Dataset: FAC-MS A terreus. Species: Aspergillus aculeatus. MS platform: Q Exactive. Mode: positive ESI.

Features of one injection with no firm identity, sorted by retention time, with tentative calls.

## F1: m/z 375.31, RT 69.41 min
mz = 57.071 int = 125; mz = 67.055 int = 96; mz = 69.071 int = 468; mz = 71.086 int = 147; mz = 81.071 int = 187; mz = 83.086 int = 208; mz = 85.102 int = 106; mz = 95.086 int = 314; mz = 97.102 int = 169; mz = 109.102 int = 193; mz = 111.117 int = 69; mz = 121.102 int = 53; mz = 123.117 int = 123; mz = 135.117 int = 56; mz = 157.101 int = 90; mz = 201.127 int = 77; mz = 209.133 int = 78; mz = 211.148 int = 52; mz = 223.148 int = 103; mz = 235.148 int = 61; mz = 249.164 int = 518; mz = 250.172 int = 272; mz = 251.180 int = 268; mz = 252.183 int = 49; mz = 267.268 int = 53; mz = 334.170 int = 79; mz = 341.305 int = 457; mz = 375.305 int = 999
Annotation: Small ions: 157.101 C12H13+, 123.117 C9H15+, 121.102 C9H13+, 111.117 C8H15+, 109.102 C8H13+, 97.102 C7H13+, 95.086 C7H11+, 85.102 C6H13+, 83.086 C6H11+, 81.071 C6H9+, 71.086 C5H11+, 69.071 C5H9+, 67.055 C5H7+, 57.071 C4H9+.

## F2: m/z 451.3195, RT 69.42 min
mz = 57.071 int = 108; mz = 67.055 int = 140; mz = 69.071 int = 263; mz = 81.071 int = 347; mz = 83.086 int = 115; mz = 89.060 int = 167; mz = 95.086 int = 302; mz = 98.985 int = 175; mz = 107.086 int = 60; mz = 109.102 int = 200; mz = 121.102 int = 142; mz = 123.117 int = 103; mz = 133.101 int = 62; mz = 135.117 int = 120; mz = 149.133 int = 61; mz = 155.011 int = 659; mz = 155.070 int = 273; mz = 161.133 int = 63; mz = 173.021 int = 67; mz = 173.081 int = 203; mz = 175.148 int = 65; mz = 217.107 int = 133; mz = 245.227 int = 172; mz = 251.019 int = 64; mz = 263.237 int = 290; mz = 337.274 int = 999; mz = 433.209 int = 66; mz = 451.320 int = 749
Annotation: Small ions: 161.133 C12H17+, 133.101 C10H13+, 123.117 C9H15+, 121.102 C9H13+, 109.102 C8H13+, 107.086 C8H11+, 95.086 C7H11+, 89.060 C4H9O2+, 83.086 C6H11+, 81.071 C6H9+, 69.071 C5H9+, 67.055 C5H7+, 57.071 C4H9+. Possible markers: 89.060 (polyethylene glycol unit).

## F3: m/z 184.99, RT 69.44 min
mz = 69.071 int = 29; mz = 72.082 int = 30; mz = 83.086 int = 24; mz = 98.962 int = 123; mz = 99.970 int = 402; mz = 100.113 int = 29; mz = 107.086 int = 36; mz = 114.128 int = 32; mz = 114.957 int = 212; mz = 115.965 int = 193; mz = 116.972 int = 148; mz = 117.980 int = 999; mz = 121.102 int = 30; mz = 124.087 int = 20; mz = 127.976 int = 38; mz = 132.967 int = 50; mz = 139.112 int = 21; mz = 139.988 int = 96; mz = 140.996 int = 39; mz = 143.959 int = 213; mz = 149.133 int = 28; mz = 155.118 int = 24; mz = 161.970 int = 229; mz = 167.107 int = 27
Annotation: Reads as inorganic or metal-containing ion. This scan alone may not settle the call.

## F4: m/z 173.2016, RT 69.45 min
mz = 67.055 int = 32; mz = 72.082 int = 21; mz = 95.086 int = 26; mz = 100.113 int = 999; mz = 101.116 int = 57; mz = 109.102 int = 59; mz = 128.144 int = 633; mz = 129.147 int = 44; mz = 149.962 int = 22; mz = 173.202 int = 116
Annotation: Small ions: 128.144 C8H18N+, 100.113 C6H14N+.

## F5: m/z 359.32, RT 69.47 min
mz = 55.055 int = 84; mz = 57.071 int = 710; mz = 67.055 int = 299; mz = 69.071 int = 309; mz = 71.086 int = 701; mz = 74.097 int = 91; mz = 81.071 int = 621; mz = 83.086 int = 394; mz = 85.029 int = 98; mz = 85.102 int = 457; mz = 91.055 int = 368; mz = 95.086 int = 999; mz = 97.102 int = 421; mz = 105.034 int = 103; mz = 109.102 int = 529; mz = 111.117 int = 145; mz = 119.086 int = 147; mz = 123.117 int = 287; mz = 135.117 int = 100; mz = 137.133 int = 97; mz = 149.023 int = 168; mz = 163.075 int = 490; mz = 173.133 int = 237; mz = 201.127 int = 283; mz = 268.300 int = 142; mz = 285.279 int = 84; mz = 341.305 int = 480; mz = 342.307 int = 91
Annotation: Small ions: 137.133 C10H17+, 123.117 C9H15+, 119.086 C9H11+, 111.117 C8H15+, 109.102 C8H13+, 97.102 C7H13+, 95.086 C7H11+, 91.055 C7H7+, 85.102 C6H13+, 85.029 C4H5O2+, 83.086 C6H11+, 81.071 C6H9+, 74.097 C4H12N+, 71.086 C5H11+, 69.071 C5H9+, 67.055 C5H7+, 57.071 C4H9+, 55.055 C4H7+. Possible markers: 91.055 (benzyl or tropylium).

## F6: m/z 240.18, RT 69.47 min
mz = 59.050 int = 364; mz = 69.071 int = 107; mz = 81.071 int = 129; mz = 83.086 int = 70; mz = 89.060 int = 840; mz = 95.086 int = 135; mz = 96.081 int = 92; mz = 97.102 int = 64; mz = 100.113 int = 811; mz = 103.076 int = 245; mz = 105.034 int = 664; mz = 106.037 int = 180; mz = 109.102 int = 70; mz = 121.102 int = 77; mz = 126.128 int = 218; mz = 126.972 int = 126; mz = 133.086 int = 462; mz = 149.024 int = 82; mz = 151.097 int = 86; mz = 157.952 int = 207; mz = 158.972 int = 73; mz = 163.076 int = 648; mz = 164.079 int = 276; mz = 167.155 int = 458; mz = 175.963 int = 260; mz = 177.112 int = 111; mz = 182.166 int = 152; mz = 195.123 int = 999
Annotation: Small ions: 126.128 C8H16N+, 121.102 C9H13+, 109.102 C8H13+, 100.113 C6H14N+, 97.102 C7H13+, 96.081 C6H10N+, 95.086 C7H11+, 83.086 C6H11+, 81.071 C6H9+, 69.071 C5H9+.

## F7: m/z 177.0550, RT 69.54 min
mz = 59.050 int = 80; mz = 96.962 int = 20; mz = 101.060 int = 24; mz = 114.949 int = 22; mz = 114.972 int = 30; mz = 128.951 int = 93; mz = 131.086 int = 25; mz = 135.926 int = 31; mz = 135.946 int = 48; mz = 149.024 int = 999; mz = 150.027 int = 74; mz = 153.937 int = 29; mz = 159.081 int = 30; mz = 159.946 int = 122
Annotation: Small ions: 59.050 C3H7O+.

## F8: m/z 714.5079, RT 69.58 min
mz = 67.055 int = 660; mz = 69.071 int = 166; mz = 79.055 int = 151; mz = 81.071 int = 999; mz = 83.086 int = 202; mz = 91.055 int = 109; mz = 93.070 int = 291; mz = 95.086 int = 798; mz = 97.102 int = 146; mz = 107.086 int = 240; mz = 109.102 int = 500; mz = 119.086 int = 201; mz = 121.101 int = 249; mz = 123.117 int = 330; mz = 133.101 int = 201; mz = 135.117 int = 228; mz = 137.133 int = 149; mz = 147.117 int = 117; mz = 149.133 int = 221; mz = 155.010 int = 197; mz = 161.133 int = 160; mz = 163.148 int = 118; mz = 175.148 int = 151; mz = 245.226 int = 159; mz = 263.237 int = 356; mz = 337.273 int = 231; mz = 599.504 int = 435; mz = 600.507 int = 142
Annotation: Small ions: 163.148 C12H19+, 161.133 C12H17+, 147.117 C11H15+, 137.133 C10H17+, 133.101 C10H13+, 123.117 C9H15+, 121.101 C9H13+, 119.086 C9H11+, 109.102 C8H13+, 107.086 C8H11+, 97.102 C7H13+, 95.086 C7H11+, 93.070 C7H9+, 91.055 C7H7+, 83.086 C6H11+, 81.071 C6H9+, 79.055 C6H7+, 69.071 C5H9+, 67.055 C5H7+.

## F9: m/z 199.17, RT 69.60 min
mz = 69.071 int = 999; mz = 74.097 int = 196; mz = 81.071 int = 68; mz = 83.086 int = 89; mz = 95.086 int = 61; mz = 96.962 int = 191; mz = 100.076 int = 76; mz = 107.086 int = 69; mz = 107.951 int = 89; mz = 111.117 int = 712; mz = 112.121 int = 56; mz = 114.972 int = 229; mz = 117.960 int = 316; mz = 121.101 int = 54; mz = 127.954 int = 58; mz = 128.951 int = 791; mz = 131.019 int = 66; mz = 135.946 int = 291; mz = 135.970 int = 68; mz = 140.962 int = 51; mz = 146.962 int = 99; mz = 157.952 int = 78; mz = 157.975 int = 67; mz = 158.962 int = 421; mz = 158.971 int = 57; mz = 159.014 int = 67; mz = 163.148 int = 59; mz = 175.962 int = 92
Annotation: Small ions: 111.117 C8H15+, 95.086 C7H11+, 83.086 C6H11+, 81.071 C6H9+, 69.071 C5H9+.

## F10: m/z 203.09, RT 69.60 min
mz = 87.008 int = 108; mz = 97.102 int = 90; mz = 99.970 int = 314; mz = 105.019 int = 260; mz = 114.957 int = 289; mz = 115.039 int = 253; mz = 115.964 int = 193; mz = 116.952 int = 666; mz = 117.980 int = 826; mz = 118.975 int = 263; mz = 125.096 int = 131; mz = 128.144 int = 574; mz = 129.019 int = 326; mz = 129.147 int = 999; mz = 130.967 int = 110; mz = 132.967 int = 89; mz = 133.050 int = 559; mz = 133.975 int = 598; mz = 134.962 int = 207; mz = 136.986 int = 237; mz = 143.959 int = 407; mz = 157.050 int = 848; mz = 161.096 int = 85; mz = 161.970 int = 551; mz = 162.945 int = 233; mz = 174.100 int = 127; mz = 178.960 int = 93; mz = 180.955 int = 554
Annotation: Small ions: 125.096 C8H13O+, 115.039 C5H7O3+, 105.019 C3H5O4+, 97.102 C7H13+.

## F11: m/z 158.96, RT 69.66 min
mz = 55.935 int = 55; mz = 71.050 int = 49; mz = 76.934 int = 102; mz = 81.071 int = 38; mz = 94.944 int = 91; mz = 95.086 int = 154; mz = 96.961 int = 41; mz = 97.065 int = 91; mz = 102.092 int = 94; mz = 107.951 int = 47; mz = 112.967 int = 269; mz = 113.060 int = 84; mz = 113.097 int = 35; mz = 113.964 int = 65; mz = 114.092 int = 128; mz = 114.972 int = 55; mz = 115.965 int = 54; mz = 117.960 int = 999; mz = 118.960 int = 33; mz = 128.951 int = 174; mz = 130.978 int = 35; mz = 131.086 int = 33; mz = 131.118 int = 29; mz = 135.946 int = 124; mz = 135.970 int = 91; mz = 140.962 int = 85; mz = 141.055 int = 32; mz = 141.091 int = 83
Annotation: Reads as inorganic or metal-containing ion.

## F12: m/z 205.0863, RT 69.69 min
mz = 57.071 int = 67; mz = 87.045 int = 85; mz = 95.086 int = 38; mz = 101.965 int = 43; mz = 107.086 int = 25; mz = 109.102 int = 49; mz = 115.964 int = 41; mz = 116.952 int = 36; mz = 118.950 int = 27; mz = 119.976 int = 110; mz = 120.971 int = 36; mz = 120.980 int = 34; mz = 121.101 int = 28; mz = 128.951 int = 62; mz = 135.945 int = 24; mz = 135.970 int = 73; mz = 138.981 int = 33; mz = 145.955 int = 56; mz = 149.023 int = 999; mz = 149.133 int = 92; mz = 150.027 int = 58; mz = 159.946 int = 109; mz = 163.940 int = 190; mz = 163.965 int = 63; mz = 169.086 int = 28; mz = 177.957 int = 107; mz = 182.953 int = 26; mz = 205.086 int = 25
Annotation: Small ions: 87.045 C4H7O2+, 57.071 C4H9+.

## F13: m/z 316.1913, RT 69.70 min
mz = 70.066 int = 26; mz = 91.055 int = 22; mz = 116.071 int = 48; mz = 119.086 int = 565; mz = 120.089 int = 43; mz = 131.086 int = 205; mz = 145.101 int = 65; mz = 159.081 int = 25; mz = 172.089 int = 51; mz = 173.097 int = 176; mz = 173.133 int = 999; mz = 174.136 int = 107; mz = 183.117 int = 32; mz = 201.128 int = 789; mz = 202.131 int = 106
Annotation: Small ions: 145.101 C11H13+, 131.086 C10H11+, 119.086 C9H11+.

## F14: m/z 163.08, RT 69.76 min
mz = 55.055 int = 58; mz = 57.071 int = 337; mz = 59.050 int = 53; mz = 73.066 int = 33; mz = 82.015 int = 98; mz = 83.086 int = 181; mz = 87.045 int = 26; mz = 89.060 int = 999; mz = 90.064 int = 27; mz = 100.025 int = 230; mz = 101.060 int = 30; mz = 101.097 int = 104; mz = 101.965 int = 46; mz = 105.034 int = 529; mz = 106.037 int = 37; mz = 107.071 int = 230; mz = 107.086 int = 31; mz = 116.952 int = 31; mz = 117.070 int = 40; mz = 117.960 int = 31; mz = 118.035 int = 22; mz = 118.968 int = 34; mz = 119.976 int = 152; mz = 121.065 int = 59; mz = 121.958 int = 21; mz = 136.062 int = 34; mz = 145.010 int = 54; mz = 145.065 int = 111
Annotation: Small ions: 101.097 C6H13O+, 89.060 C4H9O2+, 83.086 C6H11+, 59.050 C3H7O+, 57.071 C4H9+. Possible markers: 89.060 (polyethylene glycol unit).

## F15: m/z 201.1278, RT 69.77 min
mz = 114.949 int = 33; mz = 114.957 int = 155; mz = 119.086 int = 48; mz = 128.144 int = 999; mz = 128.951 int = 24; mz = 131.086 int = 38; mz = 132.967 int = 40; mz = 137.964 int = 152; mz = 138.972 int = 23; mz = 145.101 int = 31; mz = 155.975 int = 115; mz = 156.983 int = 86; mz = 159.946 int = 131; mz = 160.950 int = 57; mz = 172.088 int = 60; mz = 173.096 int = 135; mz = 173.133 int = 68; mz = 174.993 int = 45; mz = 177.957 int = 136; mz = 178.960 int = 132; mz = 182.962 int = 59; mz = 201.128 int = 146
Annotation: Small ions: 128.144 C8H18N+.

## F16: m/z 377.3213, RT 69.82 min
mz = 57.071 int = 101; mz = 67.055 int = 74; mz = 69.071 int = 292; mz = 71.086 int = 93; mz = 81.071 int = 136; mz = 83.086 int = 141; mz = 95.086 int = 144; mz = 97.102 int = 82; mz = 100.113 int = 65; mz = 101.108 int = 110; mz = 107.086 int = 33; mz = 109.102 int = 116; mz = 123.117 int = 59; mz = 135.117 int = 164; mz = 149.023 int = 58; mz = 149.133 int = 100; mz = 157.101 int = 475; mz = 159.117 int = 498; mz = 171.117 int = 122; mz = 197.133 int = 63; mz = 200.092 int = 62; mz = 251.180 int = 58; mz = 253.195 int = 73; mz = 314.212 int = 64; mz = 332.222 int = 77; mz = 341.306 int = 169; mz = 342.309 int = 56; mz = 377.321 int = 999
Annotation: Small ions: 171.117 C13H15+, 159.117 C12H15+, 157.101 C12H13+, 123.117 C9H15+, 109.102 C8H13+, 107.086 C8H11+, 101.108 C5H13N2+, 100.113 C6H14N+, 97.102 C7H13+, 95.086 C7H11+, 83.086 C6H11+, 81.071 C6H9+, 71.086 C5H11+, 69.071 C5H9+, 67.055 C5H7+.

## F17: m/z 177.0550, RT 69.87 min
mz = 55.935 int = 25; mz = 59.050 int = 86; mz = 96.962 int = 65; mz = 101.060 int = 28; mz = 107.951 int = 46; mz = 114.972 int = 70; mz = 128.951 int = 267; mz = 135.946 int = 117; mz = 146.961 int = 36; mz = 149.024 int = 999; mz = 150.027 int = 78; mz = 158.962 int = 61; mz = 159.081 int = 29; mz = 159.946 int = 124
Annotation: Small ions: 59.050 C3H7O+.

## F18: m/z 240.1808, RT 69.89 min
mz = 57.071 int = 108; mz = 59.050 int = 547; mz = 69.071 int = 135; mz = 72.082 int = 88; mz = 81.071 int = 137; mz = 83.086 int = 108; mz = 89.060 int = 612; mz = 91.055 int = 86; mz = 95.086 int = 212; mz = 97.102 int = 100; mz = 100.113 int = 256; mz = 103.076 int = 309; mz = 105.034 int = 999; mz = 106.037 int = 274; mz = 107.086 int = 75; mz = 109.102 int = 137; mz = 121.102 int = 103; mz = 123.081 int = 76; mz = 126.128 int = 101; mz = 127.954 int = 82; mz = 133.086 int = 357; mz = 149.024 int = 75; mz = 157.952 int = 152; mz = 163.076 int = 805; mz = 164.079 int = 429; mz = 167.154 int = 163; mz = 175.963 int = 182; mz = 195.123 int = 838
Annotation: Small ions: 167.154 C10H19N2+, 72.082 C4H10N+, 69.071 C5H9+, 57.071 C4H9+.

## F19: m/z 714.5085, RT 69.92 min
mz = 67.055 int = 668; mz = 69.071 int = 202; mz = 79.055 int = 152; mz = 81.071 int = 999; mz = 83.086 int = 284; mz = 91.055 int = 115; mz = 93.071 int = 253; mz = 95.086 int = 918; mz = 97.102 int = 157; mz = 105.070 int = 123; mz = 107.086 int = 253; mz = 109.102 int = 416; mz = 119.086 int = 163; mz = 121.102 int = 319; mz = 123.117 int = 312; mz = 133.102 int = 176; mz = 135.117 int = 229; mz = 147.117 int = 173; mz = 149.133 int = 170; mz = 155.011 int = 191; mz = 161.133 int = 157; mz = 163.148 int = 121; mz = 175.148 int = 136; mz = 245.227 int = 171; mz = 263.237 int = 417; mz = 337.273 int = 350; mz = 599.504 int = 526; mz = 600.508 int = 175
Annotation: Small ions: 163.148 C12H19+, 161.133 C12H17+, 147.117 C11H15+, 133.102 C10H13+, 123.117 C9H15+, 121.102 C9H13+, 119.086 C9H11+, 109.102 C8H13+, 107.086 C8H11+, 105.070 C8H9+, 97.102 C7H13+, 95.086 C7H11+, 93.071 C7H9+, 91.055 C7H7+, 83.086 C6H11+, 81.071 C6H9+, 79.055 C6H7+, 69.071 C5H9+, 67.055 C5H7+.
